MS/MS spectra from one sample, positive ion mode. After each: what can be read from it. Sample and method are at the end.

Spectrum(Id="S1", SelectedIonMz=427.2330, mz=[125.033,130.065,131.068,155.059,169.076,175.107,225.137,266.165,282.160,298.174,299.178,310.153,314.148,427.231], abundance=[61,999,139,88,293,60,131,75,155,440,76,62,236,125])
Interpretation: Candidate ion formulas, none certain: C23H31N4O4+ (score 0.12, explains 97%). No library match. Elutes at 3.9 min.

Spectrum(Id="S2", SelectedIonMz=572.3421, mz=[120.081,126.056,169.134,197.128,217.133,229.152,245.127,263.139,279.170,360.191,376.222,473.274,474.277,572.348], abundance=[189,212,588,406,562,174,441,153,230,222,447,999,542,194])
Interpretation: Peaks explained: 473.274 C25H37N4O5+, 279.170 C15H23N2O3+, 217.133 C13H17N2O+, 197.128 C10H17N2O2+, 169.134 C9H17N2O+, 126.056 C6H8NO2+. [M+H]+ of C30H45N5O6; a weak lead is CC(C)CC(NC(=O)C(Cc1ccccc1)NC(=O)C1CCCN1C(=O)C1CCCN1C(=O)C(N)C(C)C)C(=O)O or something close to it. Class: Polypeptides. Confidence 0.54. Elutes at 3.9 min.
Possible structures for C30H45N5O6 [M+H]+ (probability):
- CC(C)CC(NC(=O)C(Cc1ccccc1)NC(=O)C1CCCN1C(=O)C1CCCN1C(=O)C(N)C(C)C)C(=O)O, p=54%
- CCC(C)C(NC(=O)C(Cc1ccccc1)NC(=O)C1CCCN1C(=O)C1CCCN1C(=O)C(N)C(C)C)C(=O)O (in silico), p=5%
- something else, p=41%

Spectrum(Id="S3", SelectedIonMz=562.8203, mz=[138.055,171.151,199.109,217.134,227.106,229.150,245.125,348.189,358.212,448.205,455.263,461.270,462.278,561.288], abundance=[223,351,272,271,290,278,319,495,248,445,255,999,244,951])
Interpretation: By mass alone: 171.151 C9H19N2O+. Formula: undetermined. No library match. Elutes at 4.1 min.

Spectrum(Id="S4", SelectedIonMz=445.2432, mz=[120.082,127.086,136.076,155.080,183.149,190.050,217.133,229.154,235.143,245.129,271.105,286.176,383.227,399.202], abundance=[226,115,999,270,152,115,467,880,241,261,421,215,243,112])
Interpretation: Neutral losses: C2H6O to 399.202. Formula: undetermined. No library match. Elutes at 4.1 min.

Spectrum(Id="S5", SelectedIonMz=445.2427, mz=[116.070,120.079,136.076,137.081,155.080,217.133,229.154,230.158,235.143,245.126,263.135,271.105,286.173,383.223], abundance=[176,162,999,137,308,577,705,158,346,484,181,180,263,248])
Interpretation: By mass alone: 116.070 C5H10NO2+. Formula: undetermined. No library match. Elutes at 4.2 min.

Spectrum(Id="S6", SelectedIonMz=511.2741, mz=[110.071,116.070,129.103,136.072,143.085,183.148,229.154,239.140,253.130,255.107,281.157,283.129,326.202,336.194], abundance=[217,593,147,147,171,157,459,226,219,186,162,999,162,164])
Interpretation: Best ion formula, uncertain: C24H39N4O8+. A better scan would help confirm this. Confidence 0.63. Elutes at 4.2 min.

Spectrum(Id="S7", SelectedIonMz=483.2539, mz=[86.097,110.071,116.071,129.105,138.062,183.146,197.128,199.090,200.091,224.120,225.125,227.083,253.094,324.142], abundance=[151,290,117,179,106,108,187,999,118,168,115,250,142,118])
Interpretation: By mass alone: 116.071 C5H10NO2+, 86.097 C5H12N+. Often a marker: 86.097 (leucine or isoleucine immonium); isomers are possible. Formula: undetermined. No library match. Elutes at 4.2 min.

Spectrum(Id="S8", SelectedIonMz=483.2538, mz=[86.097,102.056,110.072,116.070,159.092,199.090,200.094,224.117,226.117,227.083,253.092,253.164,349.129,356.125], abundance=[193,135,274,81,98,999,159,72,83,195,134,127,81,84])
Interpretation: By mass alone: 116.070 C5H10NO2+, 102.056 C4H8NO2+, 86.097 C5H12N+. Often a marker: 86.097 (leucine or isoleucine immonium); isomers are possible. Formula: undetermined. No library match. Elutes at 4.3 min.

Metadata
Source given for the study: environmental samples
Mass spectrometer: maXis
Preparation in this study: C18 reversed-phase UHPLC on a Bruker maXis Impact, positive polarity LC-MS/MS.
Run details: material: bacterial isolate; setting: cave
Title: Cave Bacteria Metabolic Profiling
Keywords: Cave Bacteria
